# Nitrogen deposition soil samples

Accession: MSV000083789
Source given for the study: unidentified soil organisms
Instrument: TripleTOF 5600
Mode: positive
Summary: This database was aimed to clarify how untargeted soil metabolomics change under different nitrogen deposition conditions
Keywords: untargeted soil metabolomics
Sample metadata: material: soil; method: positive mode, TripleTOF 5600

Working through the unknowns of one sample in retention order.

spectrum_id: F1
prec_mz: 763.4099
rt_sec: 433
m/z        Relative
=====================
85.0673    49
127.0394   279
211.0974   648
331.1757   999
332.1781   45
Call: Ion formula probably C37H63O16+. Likely class: Saccharolipids.
Assigned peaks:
- 127.0394 = C6H7O3+
- 211.0974 = C11H15O4+
- 331.1757 = C16H27O7+

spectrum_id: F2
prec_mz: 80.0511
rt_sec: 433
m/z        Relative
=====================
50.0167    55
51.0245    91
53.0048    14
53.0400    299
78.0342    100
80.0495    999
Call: Composition C5H6N+; not identified further.

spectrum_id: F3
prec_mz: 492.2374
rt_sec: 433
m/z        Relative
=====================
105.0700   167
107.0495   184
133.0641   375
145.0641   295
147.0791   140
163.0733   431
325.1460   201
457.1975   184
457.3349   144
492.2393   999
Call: Composition C29H34NO6+; not identified further.
Assigned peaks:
- 105.0700 = C8H9+
- 107.0495 = C7H7O+
- 133.0641 = C9H9O+
- 145.0641 = C10H9O+
- 325.1460 = C23H19NO+•
- 457.1975 = C29H29O5+ (H2O + NH3 lost)
- 492.2393 = C29H34NO6+ precursor

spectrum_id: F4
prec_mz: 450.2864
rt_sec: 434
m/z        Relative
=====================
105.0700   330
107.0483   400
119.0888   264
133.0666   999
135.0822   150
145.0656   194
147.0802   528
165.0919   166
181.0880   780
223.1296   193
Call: Composition C25H40NO6+; not identified further. Likely class: Benzene and substituted derivatives.
Assigned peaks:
- 105.0700 = C8H9+
- 107.0483 = C7H7O+
- 145.0656 = C10H9O+
- 147.0802 = C10H11O+
- 165.0919 = C10H13O2+
- 181.0880 = C13H11N+•

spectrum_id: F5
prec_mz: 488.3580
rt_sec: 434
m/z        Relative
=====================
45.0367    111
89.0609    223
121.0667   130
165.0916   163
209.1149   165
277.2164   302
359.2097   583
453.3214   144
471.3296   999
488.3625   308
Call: Ion formula probably C26H50NO7+. A better scan would help confirm this.

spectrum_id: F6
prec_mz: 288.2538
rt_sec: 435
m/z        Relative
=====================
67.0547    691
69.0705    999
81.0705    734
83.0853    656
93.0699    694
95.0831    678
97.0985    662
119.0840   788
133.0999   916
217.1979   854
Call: Ion C16H34NO3+, likely [M+NH4]+ of C16H30O3; structure open.

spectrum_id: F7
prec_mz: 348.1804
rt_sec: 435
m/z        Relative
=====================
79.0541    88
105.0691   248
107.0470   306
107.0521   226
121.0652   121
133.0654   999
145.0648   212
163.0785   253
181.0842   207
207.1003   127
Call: Ion C19H26NO5+, likely [M+NH4]+ of C19H22O5; structure open.
Possible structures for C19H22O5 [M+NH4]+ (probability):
- 9% OCC(O)COc1ccc(Cc2ccc(OCC3CO3)cc2)cc1
- 6% OCC(O)COc1ccccc1Cc1ccccc1OCC1CO1
- 5% OCC(O)COc1ccccc1Cc1ccc(OCC2CO2)cc1
- 80% none of these
Assigned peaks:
- 79.0541 = C6H7+
- 105.0691 = C8H9+
- 121.0652 = C8H9O+
- 133.0654 = C9H9O+
- 145.0648 = C10H9O+
- 207.1003 = C12H15O3+

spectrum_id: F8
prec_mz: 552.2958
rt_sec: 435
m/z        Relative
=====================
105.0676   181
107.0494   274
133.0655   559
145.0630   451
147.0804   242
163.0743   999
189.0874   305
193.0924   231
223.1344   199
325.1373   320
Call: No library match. Formula candidates: C27H47NNaO7S+ 0.09. By mass alone: 107.0494 C7H7O+.

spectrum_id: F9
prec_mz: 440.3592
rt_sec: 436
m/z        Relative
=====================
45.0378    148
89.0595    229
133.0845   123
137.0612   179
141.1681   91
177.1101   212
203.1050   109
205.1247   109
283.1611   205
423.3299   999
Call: Ion formula probably C22H50NO7+. A better scan would help confirm this.
Possible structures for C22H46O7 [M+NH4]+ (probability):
- 22% CCCCCCCCCCOCCOCCOCCOCCOCCOCCO
- 78% none of these
Assigned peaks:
- 89.0595 = C4H9O2+
- 423.3299 = C22H47O7+ (NH3 lost)

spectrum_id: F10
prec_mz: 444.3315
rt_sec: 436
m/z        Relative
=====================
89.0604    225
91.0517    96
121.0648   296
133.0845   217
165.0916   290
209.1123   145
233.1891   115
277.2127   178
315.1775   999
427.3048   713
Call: Composition C24H46NO6+; not identified further. Likely class: Benzene and substituted derivatives. A better scan would help confirm this.
Assigned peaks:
- 121.0648 = C8H9O+
- 165.0916 = C10H13O2+
- 233.1891 = C16H25O+
- 427.3048 = C24H43O6+ (NH3 lost)

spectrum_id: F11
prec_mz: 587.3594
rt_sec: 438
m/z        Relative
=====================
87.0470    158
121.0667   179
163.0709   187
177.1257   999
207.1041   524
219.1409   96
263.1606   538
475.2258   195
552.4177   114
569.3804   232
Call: Composition C34H51O8+; not identified further. A better scan would help confirm this. Much of the strong signal is not assigned to this ion.

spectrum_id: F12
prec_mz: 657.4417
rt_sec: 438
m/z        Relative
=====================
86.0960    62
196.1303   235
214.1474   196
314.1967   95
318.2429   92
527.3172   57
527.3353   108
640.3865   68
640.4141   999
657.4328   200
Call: Tentatively Enniatin B, CC(C)C1OC(=O)C(C(C)C)N(C)C(=O)C(C(C)C)OC(=O)C(C(C)C)N(C)C(=O)C(C(C)C)OC(=O)C(C(C)C)N(C)C1=O (C33H57N3O9, [M+NH4]+). Likely class: Peptidomimetics.
Possible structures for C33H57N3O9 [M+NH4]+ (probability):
- 55% Enniatin B, CC(C)C1OC(=O)C(C(C)C)N(C)C(=O)C(C(C)C)OC(=O)C(C(C)C)N(C)C(=O)C(C(C)C)OC(=O)C(C(C)C)N(C)C1=O
- 4% CCCC1OC(=O)C(C(C)C)N(C)C(=O)C(CCC)OC(=O)C(C(C)C)N(C)C(=O)C(CCC)OC(=O)C(C(C)C)N(C)C1=O
- 41% none of these
Assigned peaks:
- 86.0960 = C5H12N+
- 196.1303 = C6H18N3O4+
- 214.1474 = C14H18N2+•
- 314.1967 = C16H28NO5+
- 318.2429 = C20H32NO2+
- 640.4141 = C33H58N3O9+ (NH3 lost)

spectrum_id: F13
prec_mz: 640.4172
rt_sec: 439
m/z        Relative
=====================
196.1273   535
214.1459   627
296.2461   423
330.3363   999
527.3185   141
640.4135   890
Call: Tentatively Enniatin B, CC(C)C1OC(=O)C(C(C)C)N(C)C(=O)C(C(C)C)OC(=O)C(C(C)C)N(C)C(=O)C(C(C)C)OC(=O)C(C(C)C)N(C)C1=O (C33H57N3O9, [M+H]+). Likely class: Peptidomimetics.
Possible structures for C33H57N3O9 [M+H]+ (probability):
- 61% Enniatin B, CC(C)C1OC(=O)C(C(C)C)N(C)C(=O)C(C(C)C)OC(=O)C(C(C)C)N(C)C(=O)C(C(C)C)OC(=O)C(C(C)C)N(C)C1=O
- 13% Verticilide B1, CCCCCC1OC(=O)C(C)N(C)C(=O)C(CCCCC)OC(=O)C(C)N(C)C(=O)C(CCCCC)OC(=O)C(C)N(C)C1=O
- 4% CCC(C)C1OC(=O)C(C(C)C)N(C)C(=O)C(C(C)C)OC(=O)C(C(C)C)N(C)C(=O)C(C(C)C)OC(=O)C(C(C)C)NC1=O
- 4% CCC(C)C1OC(=O)C(C(C)C)N(C)C(=O)C(C(C)C)OC(=O)C(C(C)C)NC(=O)C(C(C)C)OC(=O)C(C(C)C)N(C)C1=O
- 18% none of these
Assigned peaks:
- 214.1459 = C14H18N2+•
- 330.3363 = C20H44NO2+
- 527.3185 = C28H47O9+
- 640.4135 = C33H58N3O9+ precursor

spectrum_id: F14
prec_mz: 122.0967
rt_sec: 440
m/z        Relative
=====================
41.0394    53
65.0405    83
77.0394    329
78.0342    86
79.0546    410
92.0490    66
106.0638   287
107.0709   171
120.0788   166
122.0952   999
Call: Ion C8H12N+, likely [M+H]+ of C8H11N; structure open. Likely class: Pyridines and derivatives. A better scan would help confirm this.
Possible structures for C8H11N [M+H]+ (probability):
- 39% 2,4,6-Trimethylpyridine, Cc1cc(C)nc(C)c1
- 5% 2,3,6-trimethylpyridine, Cc1ccc(C)c(C)n1
- 56% none of these
Assigned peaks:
- 41.0394 = C3H5+ (C5H7N lost)
- 77.0394 = C6H5+ (C2H7N lost)
- 78.0342 = C5H4N+ (C3H8 lost)
- 79.0546 = C6H7+ (C2H5N lost)
- 92.0490 = C6H6N+ (C2H6 lost)
- 122.0952 = C8H12N+ precursor

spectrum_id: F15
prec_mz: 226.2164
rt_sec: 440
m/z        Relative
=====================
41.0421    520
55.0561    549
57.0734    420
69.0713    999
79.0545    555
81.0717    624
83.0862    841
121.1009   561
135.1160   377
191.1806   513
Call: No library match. No formula scored well. By mass alone: 83.0862 C6H11+.

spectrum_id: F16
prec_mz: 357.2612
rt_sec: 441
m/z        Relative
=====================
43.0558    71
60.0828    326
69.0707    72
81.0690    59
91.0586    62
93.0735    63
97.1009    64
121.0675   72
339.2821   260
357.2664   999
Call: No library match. No formula scored well. By mass alone: 97.1009 C7H13+, 69.0707 C5H9+.

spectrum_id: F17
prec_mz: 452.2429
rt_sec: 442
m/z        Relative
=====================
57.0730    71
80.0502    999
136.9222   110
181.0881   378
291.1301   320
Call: Ion formula probably C27H34NO5+.
Assigned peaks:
- 80.0502 = C5H6N+
- 181.0881 = C13H11N+•

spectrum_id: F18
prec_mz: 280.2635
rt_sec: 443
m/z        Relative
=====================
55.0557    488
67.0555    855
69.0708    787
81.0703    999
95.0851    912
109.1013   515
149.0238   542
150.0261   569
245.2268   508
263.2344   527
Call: Tentatively the lipid FA 18:2 amide (C18H33NO, [M+H]+).
Assigned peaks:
- 69.0708 = C5H9+
- 81.0703 = C6H9+
- 95.0851 = C7H11+
- 109.1013 = C8H13+
- 245.2268 = C18H29+ (H2O + NH3 lost)

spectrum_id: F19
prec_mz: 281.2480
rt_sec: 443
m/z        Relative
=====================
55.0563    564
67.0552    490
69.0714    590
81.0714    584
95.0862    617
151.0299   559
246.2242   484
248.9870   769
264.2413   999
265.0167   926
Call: Composition C18H33O2+; not identified further. Much of the strong signal is not assigned to this ion.

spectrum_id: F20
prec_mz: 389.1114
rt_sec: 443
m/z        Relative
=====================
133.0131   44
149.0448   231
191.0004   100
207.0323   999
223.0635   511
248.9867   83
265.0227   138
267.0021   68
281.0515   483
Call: Reads as siloxane background ion.

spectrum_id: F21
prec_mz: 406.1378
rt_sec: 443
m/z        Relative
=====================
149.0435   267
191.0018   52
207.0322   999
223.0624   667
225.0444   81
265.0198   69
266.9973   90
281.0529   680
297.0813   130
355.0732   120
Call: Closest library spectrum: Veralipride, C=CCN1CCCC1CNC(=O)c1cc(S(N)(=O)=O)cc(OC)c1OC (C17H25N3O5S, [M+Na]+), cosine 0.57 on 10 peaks; too weak to name it. No formula scored well.

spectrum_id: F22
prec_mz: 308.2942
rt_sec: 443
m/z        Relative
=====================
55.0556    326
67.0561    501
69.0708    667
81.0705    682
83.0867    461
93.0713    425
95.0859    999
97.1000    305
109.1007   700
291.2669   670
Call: Ion C20H38NO+, likely [M+H]+ of C20H37NO; structure open.
Assigned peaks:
- 69.0708 = C5H9+
- 81.0705 = C6H9+
- 95.0859 = C7H11+
- 97.1000 = C7H13+
- 109.1007 = C8H13+
- 291.2669 = C20H35O+ (NH3 lost)

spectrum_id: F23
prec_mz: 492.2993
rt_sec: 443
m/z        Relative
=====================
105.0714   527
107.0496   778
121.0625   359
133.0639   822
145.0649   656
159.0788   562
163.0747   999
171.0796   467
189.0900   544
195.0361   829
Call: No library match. No formula scored well. By mass alone: 107.0496 C7H7O+.

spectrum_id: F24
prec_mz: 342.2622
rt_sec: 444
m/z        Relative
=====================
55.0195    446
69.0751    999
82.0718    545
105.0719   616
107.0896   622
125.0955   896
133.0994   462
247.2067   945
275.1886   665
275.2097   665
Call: Ion formula probably C19H36NO4+. A better scan would help confirm this.

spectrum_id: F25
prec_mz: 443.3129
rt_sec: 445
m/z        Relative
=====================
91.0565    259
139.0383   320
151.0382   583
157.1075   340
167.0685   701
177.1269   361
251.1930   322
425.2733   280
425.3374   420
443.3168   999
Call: Ion formula probably C28H43O4+. A better scan would help confirm this.

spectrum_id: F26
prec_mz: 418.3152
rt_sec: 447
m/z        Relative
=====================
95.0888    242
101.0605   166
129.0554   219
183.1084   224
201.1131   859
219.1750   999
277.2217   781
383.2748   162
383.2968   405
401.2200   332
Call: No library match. No formula scored well. By mass alone: 129.0554 C6H9O3+, 101.0605 C5H9O2+.

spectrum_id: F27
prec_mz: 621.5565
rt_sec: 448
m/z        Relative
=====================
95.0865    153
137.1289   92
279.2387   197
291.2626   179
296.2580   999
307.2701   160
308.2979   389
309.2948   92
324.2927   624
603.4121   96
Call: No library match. No formula scored well. By mass alone: 95.0865 C7H11+.

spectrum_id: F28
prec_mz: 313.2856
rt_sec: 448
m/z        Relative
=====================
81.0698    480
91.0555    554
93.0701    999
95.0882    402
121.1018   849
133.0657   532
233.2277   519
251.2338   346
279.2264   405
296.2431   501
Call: Ion formula probably C18H37N2O2+. This ion alone may not settle the call.
Assigned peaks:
- 81.0698 = C6H9+
- 93.0701 = C7H9+
- 121.1018 = C9H13+
- 133.0657 = C9H9O+
- 233.2277 = C17H29+ (CH8N2O2 lost)

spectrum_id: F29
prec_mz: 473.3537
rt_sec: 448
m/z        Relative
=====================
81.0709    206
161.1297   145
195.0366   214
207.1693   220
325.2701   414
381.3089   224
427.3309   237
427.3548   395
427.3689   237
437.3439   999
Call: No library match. No formula scored well. By mass alone: 81.0709 C6H9+.

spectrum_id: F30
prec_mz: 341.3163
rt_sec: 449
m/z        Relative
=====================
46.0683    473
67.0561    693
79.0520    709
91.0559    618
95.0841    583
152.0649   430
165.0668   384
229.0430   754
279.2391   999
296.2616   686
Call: Ion formula probably C20H41N2O2+. A better scan would help confirm this. Much of the strong signal is not assigned to this ion.

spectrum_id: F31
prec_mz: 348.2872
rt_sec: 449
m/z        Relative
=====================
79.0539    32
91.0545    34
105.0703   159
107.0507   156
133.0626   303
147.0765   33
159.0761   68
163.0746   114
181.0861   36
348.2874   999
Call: Ion formula probably C20H39NNaO2+. This ion alone may not settle the call.
Assigned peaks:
- 79.0539 = C6H7+
- 91.0545 = C7H7+
- 105.0703 = C8H9+
- 133.0626 = C7H10NaO+
- 348.2874 = C20H39NNaO2+ precursor

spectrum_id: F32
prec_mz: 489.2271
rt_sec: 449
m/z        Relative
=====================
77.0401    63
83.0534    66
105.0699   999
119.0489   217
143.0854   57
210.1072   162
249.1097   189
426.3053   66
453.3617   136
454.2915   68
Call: Ion formula probably C30H33O6+. This ion alone may not settle the call.
Assigned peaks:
- 105.0699 = C8H9+
- 119.0489 = C8H7O+
- 143.0854 = C11H11+

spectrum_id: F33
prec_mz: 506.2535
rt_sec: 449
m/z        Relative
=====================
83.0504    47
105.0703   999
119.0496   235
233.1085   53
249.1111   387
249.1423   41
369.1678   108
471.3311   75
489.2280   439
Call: Ion formula probably C30H36NO6+.
Assigned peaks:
- 105.0703 = C8H9+
- 119.0496 = C8H7O+
- 249.1111 = C14H17O4+
- 369.1678 = C22H25O5+
- 489.2280 = C30H33O6+ (NH3 lost)

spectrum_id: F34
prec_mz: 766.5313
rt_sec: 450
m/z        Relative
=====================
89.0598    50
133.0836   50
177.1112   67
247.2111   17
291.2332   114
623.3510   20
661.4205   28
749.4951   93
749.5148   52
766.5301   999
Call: Ion C39H76NO13+, likely [M+NH4]+ of C39H72O13; structure open.
